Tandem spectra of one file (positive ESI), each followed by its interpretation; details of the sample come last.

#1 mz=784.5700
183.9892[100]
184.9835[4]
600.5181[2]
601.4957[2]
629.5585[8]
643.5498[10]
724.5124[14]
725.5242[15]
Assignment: Ion formula probably C44H81NO8P+. The selected precursor is its M+2 isotope peak. RT 2926 s.

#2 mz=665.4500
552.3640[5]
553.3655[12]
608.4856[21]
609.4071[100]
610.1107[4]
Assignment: Candidate ion formulas, none certain: C45H61O4+ (57% of fragment height). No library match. RT 3082 s.

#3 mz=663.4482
439.1995[17] (C26H32O4P+)
495.2615[100] (C30H40O4P+)
551.3240[58] (C34H48O4P+)
607.3862[26] (C38H56O4P+ (loss of C4H8))
663.4481[14] (precursor)
Assignment: Likely Tris(2,4-di-tert-butylphenyl)phosphate, CC(C)(C)c1ccc(OP(=O)(Oc2ccc(C(C)(C)C)cc2C(C)(C)C)Oc2ccc(C(C)(C)C)cc2C(C)(C)C)c(C(C)(C)C)c1 or a close isomer (C42H63O4P, [M+H]+). Estimated probability 0.75. RT 3192 s.
Candidates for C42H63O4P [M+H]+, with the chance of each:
Tris(2,4-di-tert-butylphenyl)phosphate, CC(C)(C)c1ccc(OP(=O)(Oc2ccc(C(C)(C)C)cc2C(C)(C)C)Oc2ccc(C(C)(C)C)cc2C(C)(C)C)c(C(C)(C)C)c1 (0.40)
tris(3,5-ditert-butylphenyl) phosphate, CC(C)(C)c1cc(OP(=O)(Oc2cc(C(C)(C)C)cc(C(C)(C)C)c2)Oc2cc(C(C)(C)C)cc(C(C)(C)C)c2)cc(C(C)(C)C)c1 (0.04)
other (0.56)

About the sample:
Sample origin: Homo sapiens
MS platform: LTQ Orbitrap Velos
Study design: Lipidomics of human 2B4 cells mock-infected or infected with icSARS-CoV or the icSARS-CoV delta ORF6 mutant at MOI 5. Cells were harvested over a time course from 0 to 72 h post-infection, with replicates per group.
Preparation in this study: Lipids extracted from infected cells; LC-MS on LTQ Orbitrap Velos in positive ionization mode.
Material: cells
Dose: MOI 5
Strain: 2B4
Treatment: mock infection
Time: 12 h post-infection
Method: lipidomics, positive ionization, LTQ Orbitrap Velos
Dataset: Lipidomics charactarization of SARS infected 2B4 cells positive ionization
